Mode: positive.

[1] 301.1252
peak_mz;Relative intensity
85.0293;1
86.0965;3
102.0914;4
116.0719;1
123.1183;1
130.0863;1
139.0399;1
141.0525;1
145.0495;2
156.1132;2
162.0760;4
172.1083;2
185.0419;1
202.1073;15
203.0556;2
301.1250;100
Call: Small ions: 172.1083 C7H14N3O2+, 156.1132 C7H14N3O+, 130.0863 C6H12NO2+, 102.0914 C5H12NO+, 86.0965 C5H12N+. Often a marker: 86.0965 (leucine or isoleucine immonium); isomers are possible. Formula: undetermined. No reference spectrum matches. It comes off at 34 s.

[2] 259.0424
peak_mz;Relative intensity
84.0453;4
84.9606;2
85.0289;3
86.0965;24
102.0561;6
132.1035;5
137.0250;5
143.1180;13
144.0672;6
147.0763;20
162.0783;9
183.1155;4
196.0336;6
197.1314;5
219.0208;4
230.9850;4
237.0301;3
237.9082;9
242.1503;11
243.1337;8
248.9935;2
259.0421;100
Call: Small ions: 85.0289 C4H5O2+. Formula: undetermined. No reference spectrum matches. It comes off at 35 s.

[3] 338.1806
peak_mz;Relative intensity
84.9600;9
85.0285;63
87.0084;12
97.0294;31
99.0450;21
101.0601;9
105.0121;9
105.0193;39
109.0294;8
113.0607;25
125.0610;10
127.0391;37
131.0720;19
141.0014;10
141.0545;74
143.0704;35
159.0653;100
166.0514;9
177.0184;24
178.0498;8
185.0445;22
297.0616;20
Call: C14H28NO8+; most likely C14H24O8 as [M+NH4]+. No structure assigned. (p = 0.76). It comes off at 37 s.
Fragment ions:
- 85.0285: C4H5O2+
- 87.0084: C3H3O3+
- 97.0294: C5H5O2+
- 99.0450: C5H7O2+
- 101.0601: C5H9O2+
- 105.0193: C3H5O4+
- 109.0294: C6H5O2+
- 113.0607: C6H9O2+
- 127.0391: C6H7O3+
- 141.0545: C7H9O3+ loss of C7H19NO5
- 143.0704: C7H11O3+ loss of C7H17NO5
- 159.0653: C7H11O4+ loss of C7H17NO4
- 177.0184: C9H5O4+ loss of C5H23NO4
- 178.0498: C9H8NO3+ loss of C5H20O5
- 185.0445: C8H9O5+ loss of C6H19NO3

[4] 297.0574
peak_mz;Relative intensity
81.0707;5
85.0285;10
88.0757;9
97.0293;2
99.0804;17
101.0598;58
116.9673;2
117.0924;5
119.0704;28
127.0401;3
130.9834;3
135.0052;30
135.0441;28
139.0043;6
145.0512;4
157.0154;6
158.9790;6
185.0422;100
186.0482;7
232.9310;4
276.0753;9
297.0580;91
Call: C11H14NaO8+; most likely C11H14O8 as [M+Na]+. No structure assigned. (p = 0.78). It comes off at 37 s.
Fragment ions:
- 81.0707: C6H9+
- 85.0285: C4H5O2+
- 99.0804: C6H11O+ loss of C5H3NaO7
- 101.0598: C5H9O2+ loss of C6H5NaO6
- 119.0704: C5H11O3+ loss of C6H3NaO5
- 135.0052: C5H4NaO3+ loss of C6H10O5
- 135.0441: C8H7O2+ loss of C3H7NaO6
- 185.0422: C6H10NaO5+ loss of C5H4O3
- 297.0580: C11H14NaO8+ precursor
Possible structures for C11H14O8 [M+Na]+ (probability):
- O=C(OC1OC(CO)C(O)C(O)C1O)c1ccco1 (in silico): 13%
- Erigeroside, O=c1ccocc1OC1OC(CO)C(O)C(O)C1O: 5%
- none of these: 82%

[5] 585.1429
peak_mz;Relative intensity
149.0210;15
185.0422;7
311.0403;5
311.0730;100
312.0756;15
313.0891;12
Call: Tentative formulas, best first: C23H30NaO16+ (score 0.70, explains 100%). Top candidate: [M+Na]+ of C23H30O16. Under C23H30NaO16+: peaks explained: 313.0891 C12H18NaO8+, 311.0730 C12H16NaO8+, 311.0403 C13H11O9+, 185.0422 C6H10NaO5+, 149.0210 C6H6NaO3+. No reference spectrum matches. It comes off at 33 s.

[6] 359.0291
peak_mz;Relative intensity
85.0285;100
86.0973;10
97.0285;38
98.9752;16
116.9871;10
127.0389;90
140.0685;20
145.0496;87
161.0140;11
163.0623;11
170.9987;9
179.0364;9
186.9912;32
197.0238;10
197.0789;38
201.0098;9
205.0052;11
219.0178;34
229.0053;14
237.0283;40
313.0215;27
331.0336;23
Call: Mass differences fit CO to 331.0336. Small ions: 127.0389 C6H7O3+, 97.0285 C5H5O2+, 85.0285 C4H5O2+. Formula: undetermined. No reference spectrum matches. It comes off at 35 s.

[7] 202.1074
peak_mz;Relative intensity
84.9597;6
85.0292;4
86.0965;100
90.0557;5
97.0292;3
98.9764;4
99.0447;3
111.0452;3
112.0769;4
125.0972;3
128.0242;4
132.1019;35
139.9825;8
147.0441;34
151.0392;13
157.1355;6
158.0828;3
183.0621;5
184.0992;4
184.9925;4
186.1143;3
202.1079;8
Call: C9H16NO4+; most likely C9H15NO4 as [M+H]+. No structure assigned. Likely class: Carboxylic acids and derivatives. (p = 0.79). It comes off at 37 s.
Fragment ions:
- 85.0292: C4H5O2+ loss of C5H11NO2
- 86.0965: C5H12N+ loss of C4H4O4
- 90.0557: C3H8NO2+ loss of C6H8O2
- 132.1019: C6H14NO2+ loss of C3H2O2
- 202.1079: C9H16NO4+ precursor

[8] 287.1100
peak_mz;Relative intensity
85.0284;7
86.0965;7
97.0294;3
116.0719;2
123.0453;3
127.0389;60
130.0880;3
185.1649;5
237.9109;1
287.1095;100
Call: Small ions: 86.0965 C5H12N+, 85.0284 C4H5O2+. Formula: undetermined. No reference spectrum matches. It comes off at 35 s.

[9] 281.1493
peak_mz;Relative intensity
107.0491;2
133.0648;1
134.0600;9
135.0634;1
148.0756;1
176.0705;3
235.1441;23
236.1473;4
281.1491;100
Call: Best ion formula, uncertain: C14H21N2O4+. Likely class: Carboxylic acids and derivatives. (p = 0.90). It comes off at 38 s.
Fragment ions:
- 107.0491: C7H7O+ loss of C7H14N2O3
- 133.0648: C9H9O+ loss of C5H12N2O3
- 134.0600: C8H8NO+ loss of C6H13NO3
- 148.0756: C9H10NO+ loss of C5H11NO3
- 176.0705: C10H10NO2+ loss of C4H11NO2
- 235.1441: C13H19N2O2+ loss of CH2O2
- 281.1491: C14H21N2O4+ precursor
Possible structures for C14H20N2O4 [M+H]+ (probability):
- CCC(C)C(N=Cc1c(CO)cnc(C)c1O)C(=O)O: 17%
- Val-Tyr, CC(C)C(N)C(=O)NC(Cc1ccc(O)cc1)C(=O)O: 3%
- none of these: 80%

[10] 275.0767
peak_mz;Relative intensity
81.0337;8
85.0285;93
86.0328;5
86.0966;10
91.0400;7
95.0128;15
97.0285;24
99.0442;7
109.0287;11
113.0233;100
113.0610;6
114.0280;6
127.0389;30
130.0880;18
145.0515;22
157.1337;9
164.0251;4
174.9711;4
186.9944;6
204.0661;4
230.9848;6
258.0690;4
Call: Mass differences fit C6H10O5 to 113.0233, C6H12O6 to 95.0128. Small ions: 127.0389 C6H7O3+, 113.0233 C5H5O3+, 109.0287 C6H5O2+, 99.0442 C5H7O2+, 97.0285 C5H5O2+, 95.0128 C5H3O2+, 85.0285 C4H5O2+, 81.0337 C5H5O+. Formula: undetermined. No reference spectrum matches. It comes off at 34 s.

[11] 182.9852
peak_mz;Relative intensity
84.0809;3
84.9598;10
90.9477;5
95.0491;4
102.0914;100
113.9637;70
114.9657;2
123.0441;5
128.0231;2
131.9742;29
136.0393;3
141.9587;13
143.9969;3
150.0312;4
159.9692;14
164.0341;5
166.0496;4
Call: Probably not a sample metabolite as such: iron adduct ion, FeC5H7N2O2+. (p = 0.70). It comes off at 36 s.

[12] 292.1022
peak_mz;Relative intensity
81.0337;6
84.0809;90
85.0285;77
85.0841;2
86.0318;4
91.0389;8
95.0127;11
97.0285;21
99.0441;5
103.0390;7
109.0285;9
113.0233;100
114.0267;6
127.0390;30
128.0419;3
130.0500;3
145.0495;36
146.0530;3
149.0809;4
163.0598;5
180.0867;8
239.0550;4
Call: Best ion formula, uncertain: C11H18NO8+. (p = 0.83). It comes off at 33 s.
Fragment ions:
- 81.0337: C5H5O+
- 85.0285: C4H5O2+
- 91.0389: C3H7O3+
- 95.0127: C5H3O2+ loss of C6H15NO6
- 97.0285: C5H5O2+ loss of C6H13NO6
- 99.0441: C5H7O2+ loss of C6H11NO6
- 103.0390: C4H7O3+ loss of C7H11NO5
- 109.0285: C6H5O2+ loss of C5H13NO6
- 113.0233: C5H5O3+ loss of C6H13NO5
- 127.0390: C6H7O3+ loss of C5H11NO5
- 145.0495: C6H9O4+ loss of C5H9NO4
- 163.0598: C6H11O5+ loss of C5H7NO3
- 180.0867: C6H14NO5+ loss of C5H4O3
- 239.0550: C11H11O6+ loss of 2 H2O + NH3

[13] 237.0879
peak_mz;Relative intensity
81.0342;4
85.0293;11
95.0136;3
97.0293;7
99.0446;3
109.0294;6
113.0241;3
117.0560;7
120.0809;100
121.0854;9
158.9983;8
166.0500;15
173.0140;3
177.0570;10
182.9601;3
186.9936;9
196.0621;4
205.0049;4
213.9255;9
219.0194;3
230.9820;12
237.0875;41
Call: C11H13N2O4+; most likely C11H12N2O4 as [M+H]+. No structure assigned. This scan alone may not settle the call. (p = 0.80). It comes off at 37 s.
Fragment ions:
- 85.0293: C4H5O2+ loss of C7H8N2O2
- 97.0293: C5H5O2+ loss of C6H8N2O2
- 109.0294: C6H5O2+ loss of C5H8N2O2
- 120.0809: C8H10N+ loss of C3H3NO4
- 166.0500: C8H8NO3+ loss of C3H5NO
- 237.0875: C11H13N2O4+ precursor

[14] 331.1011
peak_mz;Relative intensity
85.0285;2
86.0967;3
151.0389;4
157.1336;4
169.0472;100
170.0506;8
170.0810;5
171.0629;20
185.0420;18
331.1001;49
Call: C12H20NaO9+; most likely C12H20O9 as [M+Na]+. No structure assigned. (p = 0.86). It comes off at 34 s.
Fragment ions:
- 169.0472: C6H10NaO4+ loss of C6H10O5
- 171.0629: C6H12NaO4+ loss of C6H8O5
- 185.0420: C6H10NaO5+ loss of C6H10O4
- 331.1001: C12H20NaO9+ precursor

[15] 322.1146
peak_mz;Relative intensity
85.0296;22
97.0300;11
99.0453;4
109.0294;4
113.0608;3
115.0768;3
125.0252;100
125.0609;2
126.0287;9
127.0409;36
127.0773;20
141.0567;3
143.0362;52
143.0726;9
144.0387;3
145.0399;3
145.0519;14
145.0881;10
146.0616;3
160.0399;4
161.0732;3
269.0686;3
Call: Best ion formula, uncertain: C12H20NO9+. This scan alone may not settle the call. (p = 0.81). It comes off at 33 s.

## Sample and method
Sample origin: Zea mays with Bacillus subtilis
Instrument: Q-Exactive
Preparation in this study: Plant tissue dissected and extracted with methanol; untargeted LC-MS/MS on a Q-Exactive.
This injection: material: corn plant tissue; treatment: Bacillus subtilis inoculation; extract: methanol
Project: Corn-Bacillus Interaction V
